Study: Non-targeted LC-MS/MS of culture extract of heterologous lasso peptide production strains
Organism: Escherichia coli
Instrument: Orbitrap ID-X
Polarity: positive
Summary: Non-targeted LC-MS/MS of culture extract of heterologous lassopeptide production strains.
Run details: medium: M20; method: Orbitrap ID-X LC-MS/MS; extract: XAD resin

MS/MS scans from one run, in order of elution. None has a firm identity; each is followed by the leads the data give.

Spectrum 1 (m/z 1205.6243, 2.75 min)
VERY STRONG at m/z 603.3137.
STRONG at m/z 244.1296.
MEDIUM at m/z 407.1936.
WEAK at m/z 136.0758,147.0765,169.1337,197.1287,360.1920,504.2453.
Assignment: The ion is C58H85N12O16+. This ion alone may not settle the call. Much of the strong signal is not assigned to this ion.

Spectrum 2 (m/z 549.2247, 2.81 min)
VERY STRONG at m/z 229.1551 [C11H21N2O3+].
STRONG at m/z 182.0452 [C8H8NO4+].
MEDIUM at m/z 229.0825 [C9H13N2O5+].
WEAK at m/z 72.0809 [C4H10N+],86.0601 [C4H8NO+],86.0965 [C5H12N+],101.0235 [C4H5O3+],110.0714,129.1024 [C6H13N2O+],146.0449 [C5H8NO4+],164.0345 [C8H6NO3+],183.1495 [C10H19N2O+],246.0432,279.0652 [C17H11O4+],293.0806 [C18H13O4+],321.0756 [C19H13O5+].
Assignment: Tentative composition C30H33N2O8+. Confidence 0.54.

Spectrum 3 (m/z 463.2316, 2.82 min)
VERY STRONG at m/z 70.0651 [C4H8N+],110.0713 [C5H8N3+].
MEDIUM at m/z 84.0444 [C4H6NO+],84.0807 [C5H10N+],86.0964 [C5H12N+],129.1024 [C6H13N2O+],156.0770 [C6H10N3O2+],227.1148 [C9H15N4O3+],255.1464 [C13H21NO4+•].
WEAK at m/z 72.0807 [C4H10N+],102.0551 [C4H8NO2+],122.0714 [C6H8N3+],136.0758 [C8H10NO+],167.0821 [C8H11N2O2+],187.1082 [C8H15N2O3+],191.0820 [C10H11N2O2+],249.0990 [C11H13N4O3+],463.2355 [C21H31N6O6+ (precursor)].
Assignment: Tentative composition C21H31N6O6+. Confidence 0.59.

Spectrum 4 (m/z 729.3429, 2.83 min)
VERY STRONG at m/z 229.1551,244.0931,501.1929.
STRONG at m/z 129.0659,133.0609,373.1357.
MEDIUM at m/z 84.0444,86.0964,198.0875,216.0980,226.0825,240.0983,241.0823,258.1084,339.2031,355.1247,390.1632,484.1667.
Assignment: By mass alone: 129.0659 C5H9N2O2+, 86.0964 C5H12N+, 84.0444 C4H6NO+.

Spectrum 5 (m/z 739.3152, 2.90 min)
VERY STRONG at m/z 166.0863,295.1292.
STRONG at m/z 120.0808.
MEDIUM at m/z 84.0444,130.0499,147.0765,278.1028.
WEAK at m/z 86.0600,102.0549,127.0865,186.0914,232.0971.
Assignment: Candidate ion formulas, none certain: C31H51N2O18+, score 0.51. Under C31H51N2O18+: fragment formulas: 295.1292 C14H19N2O5+, 278.1028 C14H16NO5+, 232.0971 C13H14NO3+, 186.0914 C12H12NO+, 166.0863 C9H12NO2+, 147.0765 C5H11N2O3+, 130.0499 C5H8NO3+, 127.0865 C6H11N2O+, 120.0808 C8H10N+, 102.0549 C4H8NO2+, 86.0600 C4H8NO+, 84.0444 C4H6NO+.

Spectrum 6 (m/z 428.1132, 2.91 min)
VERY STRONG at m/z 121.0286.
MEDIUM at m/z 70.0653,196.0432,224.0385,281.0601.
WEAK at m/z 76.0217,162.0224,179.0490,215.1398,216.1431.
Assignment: Candidate ion formulas, none certain: C17H22N3O8S+, score 0.71. The first would be C17H21N3O8S as [M+H]+. Under C17H22N3O8S+: peaks explained: 281.0601 C12H13N2O4S+, 224.0385 C10H10NO3S+, 196.0432 C9H10NO2S+, 162.0224 C5H8NO3S+, 121.0286 C7H5O2+, 76.0217 C2H6NS+, 70.0653 C4H8N+.

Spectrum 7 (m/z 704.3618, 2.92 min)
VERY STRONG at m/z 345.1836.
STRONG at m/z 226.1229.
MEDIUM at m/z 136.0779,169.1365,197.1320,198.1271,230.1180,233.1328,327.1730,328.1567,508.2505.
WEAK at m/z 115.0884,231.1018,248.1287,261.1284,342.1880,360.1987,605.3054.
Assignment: Candidate ion formulas, none certain: C32H54N3O14+, score 0.20.

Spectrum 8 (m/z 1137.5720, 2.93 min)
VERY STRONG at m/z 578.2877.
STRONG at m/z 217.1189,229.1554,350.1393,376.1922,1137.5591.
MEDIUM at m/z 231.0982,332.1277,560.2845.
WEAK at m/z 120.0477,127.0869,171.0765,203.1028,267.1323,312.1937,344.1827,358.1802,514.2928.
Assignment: By mass alone: 171.0765 C7H11N2O3+, 127.0869 C6H11N2O+.
